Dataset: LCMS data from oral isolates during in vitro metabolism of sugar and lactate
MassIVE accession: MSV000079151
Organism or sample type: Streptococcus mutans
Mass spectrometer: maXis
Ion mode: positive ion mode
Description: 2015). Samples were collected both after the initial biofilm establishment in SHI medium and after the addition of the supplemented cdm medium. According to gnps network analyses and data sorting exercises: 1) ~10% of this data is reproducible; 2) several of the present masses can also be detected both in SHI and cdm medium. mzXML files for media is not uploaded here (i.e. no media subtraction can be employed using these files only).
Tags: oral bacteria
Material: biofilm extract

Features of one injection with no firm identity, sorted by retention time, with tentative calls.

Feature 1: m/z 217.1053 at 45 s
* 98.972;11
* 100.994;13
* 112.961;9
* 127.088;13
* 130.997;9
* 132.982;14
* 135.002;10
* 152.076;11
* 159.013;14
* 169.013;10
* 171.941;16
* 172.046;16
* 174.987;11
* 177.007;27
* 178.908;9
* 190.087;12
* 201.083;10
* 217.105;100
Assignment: Mass differences fit C2H7N to 172.046. Small ions: 127.088 C6H11N2O+.

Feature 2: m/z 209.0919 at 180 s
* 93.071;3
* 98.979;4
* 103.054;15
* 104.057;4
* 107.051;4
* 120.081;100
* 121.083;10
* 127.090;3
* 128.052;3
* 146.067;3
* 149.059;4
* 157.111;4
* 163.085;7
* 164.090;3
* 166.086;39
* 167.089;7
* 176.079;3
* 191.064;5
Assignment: [M+H]+ of C10H12N2O3, probably N-carbamoylphenylalanine, NC(=O)NC(Cc1ccccc1)C(=O)O. Likely class: Carboxylic acids and derivatives.
Structure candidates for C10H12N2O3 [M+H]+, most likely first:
N-carbamoylphenylalanine, NC(=O)NC(Cc1ccccc1)C(=O)O, p=0.71
other, p=0.29

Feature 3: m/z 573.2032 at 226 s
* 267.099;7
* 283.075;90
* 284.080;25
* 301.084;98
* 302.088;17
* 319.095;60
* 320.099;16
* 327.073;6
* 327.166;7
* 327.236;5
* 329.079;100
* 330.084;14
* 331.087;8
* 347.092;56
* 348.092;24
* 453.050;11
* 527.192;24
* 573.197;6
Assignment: Ranked ion formulas (unconfirmed): C26H39O10P2+ 0.21. Mass differences fit CH2O2 to 527.192.

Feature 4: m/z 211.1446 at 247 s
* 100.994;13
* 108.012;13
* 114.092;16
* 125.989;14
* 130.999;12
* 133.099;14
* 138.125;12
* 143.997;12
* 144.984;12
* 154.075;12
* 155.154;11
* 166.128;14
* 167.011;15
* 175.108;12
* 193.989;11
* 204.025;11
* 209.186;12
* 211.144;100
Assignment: Ion formula probably C11H19N2O2+. Some main peaks are unassigned, so the spectrum may be mixed.

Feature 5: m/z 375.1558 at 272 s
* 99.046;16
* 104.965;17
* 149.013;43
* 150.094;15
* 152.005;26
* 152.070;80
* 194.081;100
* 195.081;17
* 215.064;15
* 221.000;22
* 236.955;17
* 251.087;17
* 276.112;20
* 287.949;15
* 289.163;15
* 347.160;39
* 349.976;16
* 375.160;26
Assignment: Mass differences fit CO to 347.160. Small ions: 99.046 C5H7O2+.

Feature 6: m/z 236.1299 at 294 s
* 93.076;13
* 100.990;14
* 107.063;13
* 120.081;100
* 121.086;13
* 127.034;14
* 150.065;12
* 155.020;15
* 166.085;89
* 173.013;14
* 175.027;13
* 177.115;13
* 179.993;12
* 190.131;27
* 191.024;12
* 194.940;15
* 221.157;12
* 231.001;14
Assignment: Tentatively Phe-C4:0, CCCC(=O)NC(Cc1ccccc1)C(=O)O or a related isomer (C13H17NO3, [M+H]+). Some main peaks are unassigned, so the spectrum may be mixed.

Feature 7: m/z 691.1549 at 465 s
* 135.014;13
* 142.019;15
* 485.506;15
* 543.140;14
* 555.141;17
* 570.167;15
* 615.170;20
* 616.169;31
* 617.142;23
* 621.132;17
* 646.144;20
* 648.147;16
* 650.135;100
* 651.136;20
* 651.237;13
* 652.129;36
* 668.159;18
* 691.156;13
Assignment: Mass differences fit HNCO to 648.147.

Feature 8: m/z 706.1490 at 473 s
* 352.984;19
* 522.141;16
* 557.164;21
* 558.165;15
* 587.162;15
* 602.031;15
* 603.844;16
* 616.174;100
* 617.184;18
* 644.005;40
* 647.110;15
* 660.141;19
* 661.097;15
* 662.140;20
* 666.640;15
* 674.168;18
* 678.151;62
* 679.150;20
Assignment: Mass differences fit CO to 678.151, CH2O2 to 660.141.

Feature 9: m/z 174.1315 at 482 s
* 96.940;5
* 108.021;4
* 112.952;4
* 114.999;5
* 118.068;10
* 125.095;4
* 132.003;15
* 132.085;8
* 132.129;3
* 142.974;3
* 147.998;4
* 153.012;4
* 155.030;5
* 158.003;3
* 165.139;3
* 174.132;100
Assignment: Mass differences fit C4H8 to 118.068.

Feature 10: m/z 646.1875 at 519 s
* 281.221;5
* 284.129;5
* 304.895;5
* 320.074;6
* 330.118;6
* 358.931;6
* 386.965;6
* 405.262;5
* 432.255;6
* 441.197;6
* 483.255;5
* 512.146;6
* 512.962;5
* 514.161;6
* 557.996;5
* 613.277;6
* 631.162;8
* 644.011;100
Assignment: Ion formula probably C36H33KNO8+. This ion alone may not settle the call. Some main peaks are unassigned, so the spectrum may be mixed.

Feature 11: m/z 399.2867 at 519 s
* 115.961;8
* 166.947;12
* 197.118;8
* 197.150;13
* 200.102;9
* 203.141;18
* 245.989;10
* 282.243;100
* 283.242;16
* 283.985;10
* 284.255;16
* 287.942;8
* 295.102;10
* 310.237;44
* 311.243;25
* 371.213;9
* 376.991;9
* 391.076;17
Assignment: Ranked ion formulas (unconfirmed): C21H39N2O5+ 0.12.

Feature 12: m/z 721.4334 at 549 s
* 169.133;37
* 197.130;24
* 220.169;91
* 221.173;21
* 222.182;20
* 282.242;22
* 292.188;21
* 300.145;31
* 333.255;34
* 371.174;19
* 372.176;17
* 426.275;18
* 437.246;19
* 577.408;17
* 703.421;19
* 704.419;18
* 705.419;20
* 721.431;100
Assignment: Ion formula probably C36H61N6O7S+.
Structure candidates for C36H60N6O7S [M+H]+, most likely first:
Mutanobactin A, CCCCCCCCCC(=O)C1C(=O)NC(CC(C)C)C(=O)NC(C)C(=O)N2CCCC2C(=O)NC(C(C)C)C(=O)NC2CSC1CNC2=O, p=0.29
other, p=0.71

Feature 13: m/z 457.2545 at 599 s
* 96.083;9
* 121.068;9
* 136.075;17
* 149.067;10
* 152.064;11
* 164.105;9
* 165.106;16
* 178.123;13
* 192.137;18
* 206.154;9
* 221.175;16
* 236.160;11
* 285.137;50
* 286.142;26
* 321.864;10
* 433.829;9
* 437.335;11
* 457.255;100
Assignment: No annotation.

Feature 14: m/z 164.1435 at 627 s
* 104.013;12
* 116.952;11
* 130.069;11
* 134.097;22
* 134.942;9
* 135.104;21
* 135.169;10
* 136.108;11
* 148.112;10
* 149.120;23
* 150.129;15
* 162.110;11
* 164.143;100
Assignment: Likely formula C11H17N ([M+H]+, ion C11H18N+).

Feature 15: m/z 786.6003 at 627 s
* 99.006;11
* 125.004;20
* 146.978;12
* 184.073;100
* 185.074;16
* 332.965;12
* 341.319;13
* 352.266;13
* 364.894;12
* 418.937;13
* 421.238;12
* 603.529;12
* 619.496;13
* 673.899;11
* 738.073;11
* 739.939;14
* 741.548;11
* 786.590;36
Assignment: Ion formula probably C44H85NO8P+.

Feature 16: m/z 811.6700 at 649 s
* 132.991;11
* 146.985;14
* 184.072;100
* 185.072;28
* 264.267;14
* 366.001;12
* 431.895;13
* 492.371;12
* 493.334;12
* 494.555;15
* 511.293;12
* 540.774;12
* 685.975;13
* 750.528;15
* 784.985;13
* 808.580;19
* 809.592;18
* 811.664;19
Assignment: A weak lead: SM 42:2;O3, C47H93N2O7P, [M+H-H2O]+.

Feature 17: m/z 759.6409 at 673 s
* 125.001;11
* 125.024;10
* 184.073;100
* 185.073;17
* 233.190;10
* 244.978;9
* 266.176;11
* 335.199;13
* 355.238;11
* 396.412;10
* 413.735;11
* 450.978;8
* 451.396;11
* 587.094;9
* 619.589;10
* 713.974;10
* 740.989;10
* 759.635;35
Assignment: Probably SM 38:1;O2, C43H87N2O6P, as [M+H]+.

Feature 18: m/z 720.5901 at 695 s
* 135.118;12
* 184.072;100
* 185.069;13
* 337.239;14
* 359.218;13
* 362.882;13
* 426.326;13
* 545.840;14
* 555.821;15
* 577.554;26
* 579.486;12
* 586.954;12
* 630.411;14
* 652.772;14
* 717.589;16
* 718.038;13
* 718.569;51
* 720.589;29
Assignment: Ion formula probably C40H83NO7P+. A better scan would help confirm this.

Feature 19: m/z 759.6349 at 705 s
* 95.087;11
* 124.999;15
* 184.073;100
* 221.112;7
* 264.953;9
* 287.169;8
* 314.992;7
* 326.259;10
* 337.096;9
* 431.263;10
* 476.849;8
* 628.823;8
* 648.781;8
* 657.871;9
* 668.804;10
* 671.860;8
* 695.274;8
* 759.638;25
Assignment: Probably SM 38:1;O2, C43H87N2O6P, as [M+H]+.

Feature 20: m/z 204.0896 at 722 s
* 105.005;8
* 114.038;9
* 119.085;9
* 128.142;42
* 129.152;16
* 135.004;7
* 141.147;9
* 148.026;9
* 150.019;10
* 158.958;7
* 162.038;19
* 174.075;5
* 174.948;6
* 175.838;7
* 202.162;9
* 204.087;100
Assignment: Mass differences fit C4H8 to 148.026.

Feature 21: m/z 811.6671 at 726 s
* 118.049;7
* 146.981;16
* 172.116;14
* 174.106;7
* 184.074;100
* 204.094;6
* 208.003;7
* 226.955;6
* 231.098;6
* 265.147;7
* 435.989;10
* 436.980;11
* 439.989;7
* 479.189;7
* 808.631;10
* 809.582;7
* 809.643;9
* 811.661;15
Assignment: Ion formula probably C47H92N2O6P+.

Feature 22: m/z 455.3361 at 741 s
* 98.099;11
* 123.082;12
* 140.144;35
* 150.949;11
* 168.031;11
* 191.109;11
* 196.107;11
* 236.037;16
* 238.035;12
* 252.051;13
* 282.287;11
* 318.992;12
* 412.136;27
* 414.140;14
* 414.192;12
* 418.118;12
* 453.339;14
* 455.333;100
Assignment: Small ions: 140.144 C9H18N+, 123.082 C8H11O+.

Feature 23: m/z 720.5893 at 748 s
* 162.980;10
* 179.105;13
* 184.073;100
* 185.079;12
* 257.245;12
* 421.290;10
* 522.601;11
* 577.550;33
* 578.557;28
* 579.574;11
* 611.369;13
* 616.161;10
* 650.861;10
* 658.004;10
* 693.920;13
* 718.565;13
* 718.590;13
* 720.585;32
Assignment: Ion formula probably C40H83NO7P+.

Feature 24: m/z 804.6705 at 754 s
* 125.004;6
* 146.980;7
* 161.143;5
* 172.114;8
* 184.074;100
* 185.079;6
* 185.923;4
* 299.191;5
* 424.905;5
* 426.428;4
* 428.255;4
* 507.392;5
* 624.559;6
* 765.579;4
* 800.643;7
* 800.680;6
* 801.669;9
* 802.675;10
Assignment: Ion formula probably C45H92N2O7P+.

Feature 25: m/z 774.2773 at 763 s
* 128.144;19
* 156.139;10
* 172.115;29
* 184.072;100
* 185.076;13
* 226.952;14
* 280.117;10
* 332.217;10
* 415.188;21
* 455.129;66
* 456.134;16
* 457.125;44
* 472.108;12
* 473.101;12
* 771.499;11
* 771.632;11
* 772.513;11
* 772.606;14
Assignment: Small ions: 128.144 C8H18N+.
